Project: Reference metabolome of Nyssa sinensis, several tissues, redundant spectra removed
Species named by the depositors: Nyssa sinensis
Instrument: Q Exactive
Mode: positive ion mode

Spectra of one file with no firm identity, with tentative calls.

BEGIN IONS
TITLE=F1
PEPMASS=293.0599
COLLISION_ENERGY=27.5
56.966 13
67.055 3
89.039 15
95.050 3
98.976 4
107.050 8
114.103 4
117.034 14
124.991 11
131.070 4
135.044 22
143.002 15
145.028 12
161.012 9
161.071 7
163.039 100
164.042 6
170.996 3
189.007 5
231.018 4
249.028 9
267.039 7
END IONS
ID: By mass alone: 107.050 C7H7O+, 89.039 C7H5+.

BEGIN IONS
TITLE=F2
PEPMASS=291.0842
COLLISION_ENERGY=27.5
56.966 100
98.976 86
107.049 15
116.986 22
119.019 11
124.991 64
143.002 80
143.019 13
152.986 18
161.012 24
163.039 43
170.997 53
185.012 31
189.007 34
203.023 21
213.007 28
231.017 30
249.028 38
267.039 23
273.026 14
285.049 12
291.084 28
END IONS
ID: Likely calcium adduct ion: CaC7H20N2O6Na+. (p = 0.65)

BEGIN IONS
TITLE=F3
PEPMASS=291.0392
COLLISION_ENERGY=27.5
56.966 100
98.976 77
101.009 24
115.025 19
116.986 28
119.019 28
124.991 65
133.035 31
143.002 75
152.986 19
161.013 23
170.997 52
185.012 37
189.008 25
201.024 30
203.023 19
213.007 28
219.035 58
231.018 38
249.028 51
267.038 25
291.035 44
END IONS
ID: Likely calcium adduct ion: CaC9H15O8+. (p = 0.93)

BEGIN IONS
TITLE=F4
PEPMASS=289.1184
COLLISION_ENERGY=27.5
55.019 4 C3H3O+
144.081 20 C10H10N+
154.065 9 C11H8N+
155.073 4
168.081 63 C12H10N+
170.061 6 C11H8NO+
170.097 35 C12H12N+
186.091 31 C12H12NO+
196.076 59 C13H10NO+
198.092 5 C13H12NO+
199.087 5 C12H11N2O+
200.070 13 C12H10NO2+
212.070 7 C13H10NO2+
214.086 35 C13H12NO2+
216.102 10 C13H14NO2+
217.097 12 C12H13N2O2+
228.102 6 C14H14NO2+
242.081 13 C14H12NO3+
245.129 18 C14H17N2O2+
260.092 100 C14H14NO4+
272.092 11 C15H14NO4+
289.117 17 C15H17N2O4+ precursor
END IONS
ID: Tentatively O=C(O)CCC1(C(=O)O)NCCc2c1[nH]c1ccccc21 or a related isomer (C15H16N2O4, [M+H]+). Class: Harmala alkaloids. (p = 0.50).
Candidates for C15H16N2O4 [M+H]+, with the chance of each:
- O=C(O)CCC1(C(=O)O)NCCc2c1[nH]c1ccccc21, p=0.40
- CC(C(=O)O)C1(C(=O)O)NCCc2c1[nH]c1ccccc21, p=0.11
- not listed, p=0.49

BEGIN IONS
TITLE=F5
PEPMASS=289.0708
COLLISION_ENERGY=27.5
67.019 3
68.998 4
69.034 2
89.039 6 C7H5+
107.049 2
111.008 3
111.044 2
117.034 10 C8H5O+
123.044 4 C7H7O2+
135.044 15 C8H7O2+
139.039 2
145.029 12 C9H5O2+
153.018 100 C7H5O4+
163.039 60 C9H7O3+
164.071 7
171.029 4
179.034 5 C9H7O4+
187.039 2
271.062 2
289.071 73 C15H13O6+ precursor
END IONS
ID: Likely Eriodictyol, O=C1CC(c2ccc(O)c(O)c2)Oc2cc(O)cc(O)c21 or a close isomer (C15H12O6, [M+H]+). Class: Linear 1,3-diarylpropanoids. (p = 0.88).
Candidates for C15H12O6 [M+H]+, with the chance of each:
- Eriodictyol, O=C1CC(c2ccc(O)c(O)c2)Oc2cc(O)cc(O)c21, p=0.46
- 2',3,4,4',6'-pentahydroxychalcone, O=C(C=Cc1ccc(O)c(O)c1)c1c(O)cc(O)cc1O, p=0.22
- not listed, p=0.32

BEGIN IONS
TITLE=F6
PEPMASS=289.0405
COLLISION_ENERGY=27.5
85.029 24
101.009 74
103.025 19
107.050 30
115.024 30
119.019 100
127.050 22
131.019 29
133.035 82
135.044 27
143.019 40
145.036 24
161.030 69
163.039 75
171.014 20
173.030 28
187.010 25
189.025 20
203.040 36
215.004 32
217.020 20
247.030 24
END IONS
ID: Mass differences fit C2H2O to 247.030, C3H2O3 to 203.040. By mass alone: 85.029 C4H5O2+.

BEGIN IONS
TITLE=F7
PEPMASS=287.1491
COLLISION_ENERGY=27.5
79.055 9 C6H7+
91.055 4 C7H7+
103.055 8 C8H7+
105.070 7 C8H9+
107.050 58 C7H7O+
114.091 7
115.055 4
121.029 3
123.044 4 C7H7O2+
135.080 19 C9H11O+
153.018 5 C7H5O4+
163.076 36
167.071 100 C9H11O3+
180.078 4
195.081 4
195.102 28 C11H15O3+
211.097 4 C11H15O4+
213.055 4
213.113 29 C11H17O4+
227.107 5
255.101 4
269.129 7
END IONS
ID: [M+H]+ of C14H22O6; best candidate, uncertain: COc1cc(CCCO)cc(OC)c1OC(CO)CO. (p = 0.65).
Candidates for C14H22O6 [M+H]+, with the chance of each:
- COc1cc(CCCO)cc(OC)c1OC(CO)CO, p=0.65
- not listed, p=0.35

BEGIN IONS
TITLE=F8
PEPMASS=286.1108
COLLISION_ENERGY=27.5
71.080 3
85.029 4
89.039 5 C7H5+
106.066 15 C7H8N+
107.050 3
110.072 5
117.034 5 C8H5O+
120.081 3
124.039 33 C6H6NO2+
124.076 16 C7H10NO+
135.044 7 C8H7O2+
145.029 4
146.096 6 C10H12N+
163.039 31 C9H7O3+
163.123 3
164.042 3
178.087 2
190.086 84 C11H12NO2+
192.066 2
199.046 2
208.097 6 C11H14NO3+
222.113 100 C12H16NO3+
END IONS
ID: C13H20NO4S+; most likely C13H19NO4S as [M+H]+. No structure assigned. (p = 0.83)
